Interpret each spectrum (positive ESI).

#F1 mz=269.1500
VS (> 70 %): [175.1234 [C11H15N2+]; 148.1123 [C10H14N+]]
M (10–30 %): [158.0968 [C11H12N+]; 237.1240 [C12H17N2O3+]; 269.1507 [precursor]; 99.0806 [C6H11O+]]
W (≤ 10 %): [81.0702 [C6H9+]; 94.0653 [C6H8N+]; 84.0810 [C5H10N+]; 219.1145; 176.1075 [C11H14NO+]; 89.0599 [C4H9O2+]; 143.1069 [C8H15O2+]; 193.0988; 87.0443 [C4H7O2+]; 112.0759 [C6H10NO+]; 177.0911 [C11H13O2+]; 233.1171]
Interpretation: Ion C13H21N2O4+, likely [M+H]+ of C13H20N2O4; structure open. (p = 0.85). RT = 3.8 min.
Possible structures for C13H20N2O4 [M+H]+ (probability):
COCc1ccc(C=O)n1CCCCC(N)C(=O)O (in silico): 0.15
COC(=O)C(N)CCCCn1c(C=O)ccc1CO (in silico): 0.05
not listed: 0.80

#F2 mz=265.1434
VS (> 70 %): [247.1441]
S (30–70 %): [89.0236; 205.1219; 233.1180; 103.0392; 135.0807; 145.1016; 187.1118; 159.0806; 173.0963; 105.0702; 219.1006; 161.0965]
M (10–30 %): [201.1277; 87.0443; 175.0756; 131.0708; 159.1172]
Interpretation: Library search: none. Formula: undetermined. Mass differences fit CH4O to 233.1180, C2H6O to 219.1006, C2H4O2 to 205.1219, CH2O2 + H2O to 201.1277. Fragments with one fitting formula: 159.1172 C12H15+, 145.1016 C11H13+, 135.0807 C9H11O+, 131.0708 C6H11O3+, 105.0702 C8H9+, 103.0392 C4H7O3+, 89.0236 C3H5O3+, 87.0443 C4H7O2+. RT = 3.9 min

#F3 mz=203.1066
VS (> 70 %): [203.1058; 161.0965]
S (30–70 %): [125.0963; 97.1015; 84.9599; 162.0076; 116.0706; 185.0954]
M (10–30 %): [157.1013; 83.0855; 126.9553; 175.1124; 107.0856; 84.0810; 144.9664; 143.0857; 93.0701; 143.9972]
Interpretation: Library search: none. Formula: undetermined. Mass differences fit H2O to 185.0954, CO to 175.1124, C2H2O to 161.0965, CH2O2 to 157.1013. Fragments with one fitting formula: 157.1013 C12H13+, 143.0857 C11H11+, 125.0963 C8H13O+, 107.0856 C8H11+, 97.1015 C7H13+, 93.0701 C7H9+, 84.0810 C5H10N+, 83.0855 C6H11+. RT = 0.8 min

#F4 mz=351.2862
VS (> 70 %): [351.2863 [precursor]]
S (30–70 %): [218.1757 [C11H24NO3+]; 160.1336 [C8H18NO2+]]
M (10–30 %): [192.1598 [C9H22NO3+]; 84.0811 [C5H10N+]; 276.2178 [C14H30NO4+]; 142.1231 [C8H16NO+]]
W (≤ 10 %): [250.2022 [C12H28NO4+]; 102.0915 [C5H12NO+]; 116.1072 [C6H14NO+]; 98.0968 [C6H12N+]; 333.1822; 333.1452; 174.1491; 333.1074; 217.1916; 208.0970; 200.1652]
Interpretation: [M+H]+ of C17H38N2O5; best candidate, uncertain: CC(O)COC(C)CN(CCN(CC(C)O)CC(C)O)CC(C)O. (p = 0.57). RT = 2.3 min.
Possible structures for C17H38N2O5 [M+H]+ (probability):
CC(O)COC(C)CN(CCN(CC(C)O)CC(C)O)CC(C)O: 0.57
not listed: 0.43

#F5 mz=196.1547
VS (> 70 %): [117.0913 [C6H13O2+ from *CCOCCOCC]; 89.0600 [C4H9O2+]]
S (30–70 %): [179.1282 [C8H19O4+]; 133.0862]
M (10–30 %): [113.9640]
W (≤ 10 %): [136.0397; 131.9746; 164.0707; 91.0756 [C4H11O2+]; 136.0761; 154.0502; 178.0858; 178.0498; 122.0604; 114.0916; 137.0600; 178.1223; 140.0708]
Interpretation: Likely 2-[2-(2-Ethoxyethoxy)ethoxy]ethanol, CCOCCOCCOCCO (C8H18O4, [M+NH4]+). (p = 0.71). RT = 3.0 min.
Possible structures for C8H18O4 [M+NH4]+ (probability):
2-[2-(2-Ethoxyethoxy)ethoxy]ethanol, CCOCCOCCOCCO: 0.71
not listed: 0.29

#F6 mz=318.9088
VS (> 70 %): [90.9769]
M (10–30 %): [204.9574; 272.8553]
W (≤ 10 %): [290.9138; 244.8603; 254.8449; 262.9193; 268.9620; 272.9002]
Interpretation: Reads as inorganic or metal-containing ion. (p = 0.80). RT = 0.6 min

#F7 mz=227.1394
VS (> 70 %): [227.1395 [precursor]]
S (30–70 %): [116.0708 [C5H10NO2+]; 84.0446 [C4H6NO+]]
M (10–30 %): [209.0936; 181.0985 [C9H13N2O2+]; 121.1015 [C9H13+]; 84.0810 [C5H10N+]; 107.0857 [C8H11+]; 93.0700 [C7H9+]; 135.0807 [C9H11O+]; 149.0962 [C10H13O+]; 182.0816 [C9H12NO3+]]
W (≤ 10 %): [135.1172 [C10H15+]; 167.0819 [C8H11N2O2+]; 149.1329; 167.0698 [C9H11O3+]; 130.0865 [C6H12NO2+]; 95.0855 [C7H11+]]
Interpretation: Ion C11H19N2O3+, likely [M+H]+ of C11H18N2O3; structure open. (p = 0.89). RT = 1.6 min

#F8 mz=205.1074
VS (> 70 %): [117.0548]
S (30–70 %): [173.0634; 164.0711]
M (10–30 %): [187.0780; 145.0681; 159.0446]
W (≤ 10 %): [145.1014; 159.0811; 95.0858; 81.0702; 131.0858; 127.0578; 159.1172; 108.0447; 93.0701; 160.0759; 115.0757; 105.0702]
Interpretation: Ion formula probably C9H17O5+. Another ion of the same compound would help confirm this. RT = 3.9 min

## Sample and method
Source given for the study: environmental samples
Mass spectrometer: Q Exactive
Material: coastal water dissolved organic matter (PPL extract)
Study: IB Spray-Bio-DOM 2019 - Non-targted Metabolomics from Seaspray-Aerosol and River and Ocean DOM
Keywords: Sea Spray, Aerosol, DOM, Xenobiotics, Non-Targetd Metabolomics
